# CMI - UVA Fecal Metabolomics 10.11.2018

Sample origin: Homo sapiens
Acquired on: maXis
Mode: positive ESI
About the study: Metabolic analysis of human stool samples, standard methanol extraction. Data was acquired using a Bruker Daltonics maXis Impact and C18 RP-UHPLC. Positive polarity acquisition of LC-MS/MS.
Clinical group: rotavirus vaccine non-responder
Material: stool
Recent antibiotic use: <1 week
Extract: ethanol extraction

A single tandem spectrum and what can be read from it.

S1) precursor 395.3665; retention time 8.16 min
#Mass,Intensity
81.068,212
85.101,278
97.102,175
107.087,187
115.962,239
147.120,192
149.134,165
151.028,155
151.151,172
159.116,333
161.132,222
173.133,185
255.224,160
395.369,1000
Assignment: Ion formula probably C29H47+. A better scan would help confirm this.
